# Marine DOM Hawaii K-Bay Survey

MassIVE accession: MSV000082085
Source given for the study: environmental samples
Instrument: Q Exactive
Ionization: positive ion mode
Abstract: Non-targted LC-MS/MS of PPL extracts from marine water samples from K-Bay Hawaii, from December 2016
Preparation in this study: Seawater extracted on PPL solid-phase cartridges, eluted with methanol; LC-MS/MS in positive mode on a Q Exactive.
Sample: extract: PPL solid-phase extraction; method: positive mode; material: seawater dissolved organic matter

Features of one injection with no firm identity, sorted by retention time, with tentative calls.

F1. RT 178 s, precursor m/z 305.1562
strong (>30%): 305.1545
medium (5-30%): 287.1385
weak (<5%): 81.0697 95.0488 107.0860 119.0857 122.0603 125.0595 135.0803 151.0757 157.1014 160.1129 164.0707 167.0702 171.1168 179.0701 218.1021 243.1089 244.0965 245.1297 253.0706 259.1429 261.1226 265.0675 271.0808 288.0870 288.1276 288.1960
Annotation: Fragments with one fitting formula: 171.1168 C13H15+, 157.1014 C12H13+, 119.0857 C9H11+, 107.0860 C8H11+, 81.0697 C6H9+. No confident formula. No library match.

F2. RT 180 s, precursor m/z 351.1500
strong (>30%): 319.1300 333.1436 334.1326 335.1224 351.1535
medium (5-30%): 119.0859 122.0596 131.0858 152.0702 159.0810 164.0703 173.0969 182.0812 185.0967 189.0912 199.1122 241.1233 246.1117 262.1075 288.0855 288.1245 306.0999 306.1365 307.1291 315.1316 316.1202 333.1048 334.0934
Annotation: Fragments with one fitting formula: 131.0858 C10H11+, 119.0859 C9H11+. No confident formula. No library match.

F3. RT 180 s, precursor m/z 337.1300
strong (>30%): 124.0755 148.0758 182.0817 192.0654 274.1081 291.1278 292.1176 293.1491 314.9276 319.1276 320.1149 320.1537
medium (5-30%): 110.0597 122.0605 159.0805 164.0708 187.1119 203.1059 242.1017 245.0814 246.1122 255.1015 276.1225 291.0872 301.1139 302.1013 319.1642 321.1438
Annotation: Fragments with one fitting formula: 122.0605 C7H8NO+. No confident formula. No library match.

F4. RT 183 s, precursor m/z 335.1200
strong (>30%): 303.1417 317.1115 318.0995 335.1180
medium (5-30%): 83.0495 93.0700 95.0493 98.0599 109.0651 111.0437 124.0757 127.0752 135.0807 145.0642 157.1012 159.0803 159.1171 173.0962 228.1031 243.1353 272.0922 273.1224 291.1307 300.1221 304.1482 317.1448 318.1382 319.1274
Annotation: Neutral losses: CO2 to 291.1307. Fragments with one fitting formula: 157.1012 C12H13+, 135.0807 C9H11O+, 124.0757 C7H10NO+, 109.0651 C7H9O+, 95.0493 C6H7O+, 93.0700 C7H9+, 83.0495 C5H7O+. No confident formula. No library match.

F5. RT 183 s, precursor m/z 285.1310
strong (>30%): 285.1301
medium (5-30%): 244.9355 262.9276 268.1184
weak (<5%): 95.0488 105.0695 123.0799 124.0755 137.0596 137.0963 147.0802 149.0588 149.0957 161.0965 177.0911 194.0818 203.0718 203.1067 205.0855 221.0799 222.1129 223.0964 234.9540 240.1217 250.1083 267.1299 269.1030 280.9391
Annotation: Fragments with one fitting formula: 105.0695 C8H9+. No confident formula. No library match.

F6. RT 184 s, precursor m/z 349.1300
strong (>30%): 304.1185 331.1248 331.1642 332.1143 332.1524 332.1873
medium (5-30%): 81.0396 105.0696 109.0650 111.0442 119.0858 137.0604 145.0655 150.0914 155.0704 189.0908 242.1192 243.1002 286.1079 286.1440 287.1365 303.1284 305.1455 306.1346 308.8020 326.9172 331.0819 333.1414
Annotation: Fragments with one fitting formula: 155.0704 C8H11O3+, 150.0914 C9H12NO+, 137.0604 C8H9O2+, 119.0858 C9H11+, 111.0442 C6H7O2+, 109.0650 C7H9O+, 105.0696 C8H9+. No confident formula. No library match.

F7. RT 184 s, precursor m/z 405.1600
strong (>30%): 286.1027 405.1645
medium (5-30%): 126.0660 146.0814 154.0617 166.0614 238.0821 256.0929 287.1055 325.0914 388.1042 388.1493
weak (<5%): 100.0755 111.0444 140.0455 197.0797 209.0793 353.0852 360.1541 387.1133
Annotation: Fragments with one fitting formula: 146.0814 C6H12NO3+, 126.0660 C5H8N3O+. No confident formula. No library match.

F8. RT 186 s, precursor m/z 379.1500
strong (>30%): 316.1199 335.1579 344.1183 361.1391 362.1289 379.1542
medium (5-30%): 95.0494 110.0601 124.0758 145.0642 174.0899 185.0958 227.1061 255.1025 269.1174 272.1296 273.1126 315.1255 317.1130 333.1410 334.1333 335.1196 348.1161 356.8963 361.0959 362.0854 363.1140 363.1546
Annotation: Neutral losses: H2O to 361.1391. Fragments with one fitting formula: 124.0758 C7H10NO+, 110.0601 C6H8NO+, 95.0494 C6H7O+. No confident formula. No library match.

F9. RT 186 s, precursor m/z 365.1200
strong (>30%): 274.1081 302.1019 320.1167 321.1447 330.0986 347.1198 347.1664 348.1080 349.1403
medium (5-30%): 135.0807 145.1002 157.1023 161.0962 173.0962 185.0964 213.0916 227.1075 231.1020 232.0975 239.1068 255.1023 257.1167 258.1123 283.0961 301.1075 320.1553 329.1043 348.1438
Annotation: Fragments with one fitting formula: 135.0807 C9H11O+. No confident formula. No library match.

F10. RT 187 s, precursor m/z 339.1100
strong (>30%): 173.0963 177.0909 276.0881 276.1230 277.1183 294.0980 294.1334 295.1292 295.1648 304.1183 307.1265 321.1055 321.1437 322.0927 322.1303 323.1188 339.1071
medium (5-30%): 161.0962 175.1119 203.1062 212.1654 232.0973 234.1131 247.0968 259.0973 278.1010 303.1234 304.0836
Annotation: No confident formula. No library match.

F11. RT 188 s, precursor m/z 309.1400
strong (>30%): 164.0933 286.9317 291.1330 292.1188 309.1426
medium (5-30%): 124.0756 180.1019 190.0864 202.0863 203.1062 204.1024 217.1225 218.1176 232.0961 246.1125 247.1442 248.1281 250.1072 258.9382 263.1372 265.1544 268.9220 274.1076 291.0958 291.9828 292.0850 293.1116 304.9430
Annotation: No confident formula. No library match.

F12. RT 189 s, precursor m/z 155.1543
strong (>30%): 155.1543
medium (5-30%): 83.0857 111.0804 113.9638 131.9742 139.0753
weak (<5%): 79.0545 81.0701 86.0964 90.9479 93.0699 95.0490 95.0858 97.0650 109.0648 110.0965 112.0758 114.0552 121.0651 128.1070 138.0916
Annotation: Neutral losses: C2H7N to 110.0965. Fragments with one fitting formula: 110.0965 C7H12N+, 95.0858 C7H11+, 86.0964 C5H12N+, 83.0857 C6H11+, 81.0701 C6H9+. No confident formula. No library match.

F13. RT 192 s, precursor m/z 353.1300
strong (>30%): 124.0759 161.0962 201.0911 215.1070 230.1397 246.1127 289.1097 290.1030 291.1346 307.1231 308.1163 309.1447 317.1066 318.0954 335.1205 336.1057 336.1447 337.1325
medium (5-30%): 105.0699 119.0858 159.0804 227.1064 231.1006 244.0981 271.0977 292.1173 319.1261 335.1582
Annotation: Neutral losses: H2O to 335.1205. Fragments with one fitting formula: 124.0759 C7H10NO+, 119.0858 C9H11+, 105.0699 C8H9+. No confident formula. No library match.

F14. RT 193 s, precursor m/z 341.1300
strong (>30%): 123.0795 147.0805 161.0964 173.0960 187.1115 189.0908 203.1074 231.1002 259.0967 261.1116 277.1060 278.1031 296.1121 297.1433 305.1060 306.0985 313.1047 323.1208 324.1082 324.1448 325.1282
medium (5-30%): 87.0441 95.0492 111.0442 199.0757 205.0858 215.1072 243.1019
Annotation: Likely metal adduct ion. Confidence 0.65.

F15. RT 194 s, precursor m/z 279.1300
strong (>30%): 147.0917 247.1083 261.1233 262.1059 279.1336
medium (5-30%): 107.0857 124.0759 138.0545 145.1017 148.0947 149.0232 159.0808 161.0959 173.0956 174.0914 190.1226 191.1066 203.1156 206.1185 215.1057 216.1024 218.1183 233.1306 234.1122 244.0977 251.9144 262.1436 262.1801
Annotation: Fragments with one fitting formula: 124.0759 C7H10NO+, 107.0857 C8H11+. No confident formula. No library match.

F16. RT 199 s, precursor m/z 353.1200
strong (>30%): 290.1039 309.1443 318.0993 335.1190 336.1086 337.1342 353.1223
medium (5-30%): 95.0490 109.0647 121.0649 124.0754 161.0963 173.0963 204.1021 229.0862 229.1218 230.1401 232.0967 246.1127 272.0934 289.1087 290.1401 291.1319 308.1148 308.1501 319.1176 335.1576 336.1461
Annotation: Fragments with one fitting formula: 121.0649 C8H9O+. No confident formula. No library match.

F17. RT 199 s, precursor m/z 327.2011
strong (>30%): 89.0598 [C4H9O2+] 133.0860 [C6H13O3+]
medium (5-30%): 90.0632 99.0440 [C5H7O2+] 134.0889 173.0962 [C12H13O+] 177.1120 [C8H17O4+] 189.0905 292.1185 293.1033 310.1277 327.2036 [C14H31O8+ (precursor)]
weak (<5%): 247.0962 264.1233 309.1408 310.0929
Annotation: [M+H]+ of C14H30O8; a weak lead is heptaethylene glycol, OCCOCCOCCOCCOCCOCCOCCO or something close to it. Confidence 0.67.
Structure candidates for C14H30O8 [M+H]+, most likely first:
  heptaethylene glycol, OCCOCCOCCOCCOCCOCCOCCO: 0.13
  other: 0.87

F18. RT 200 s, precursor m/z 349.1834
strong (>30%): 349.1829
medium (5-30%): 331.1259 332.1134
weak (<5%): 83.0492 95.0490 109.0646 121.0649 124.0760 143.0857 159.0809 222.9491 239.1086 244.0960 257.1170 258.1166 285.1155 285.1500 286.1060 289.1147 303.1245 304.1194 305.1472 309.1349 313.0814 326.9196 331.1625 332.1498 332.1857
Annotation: The ion is C14H30NaO8+. This ion alone may not settle the call.

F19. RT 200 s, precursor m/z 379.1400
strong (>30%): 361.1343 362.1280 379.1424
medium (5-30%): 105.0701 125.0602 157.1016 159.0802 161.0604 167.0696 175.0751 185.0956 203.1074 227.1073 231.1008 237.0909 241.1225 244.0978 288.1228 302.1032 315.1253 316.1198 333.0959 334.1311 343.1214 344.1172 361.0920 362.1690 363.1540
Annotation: Neutral losses: CH2O2 + H2O to 315.1253, C6H8O6 to 203.1074. Fragments with one fitting formula: 157.1016 C12H13+, 125.0602 C7H9O2+, 105.0701 C8H9+. No confident formula. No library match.
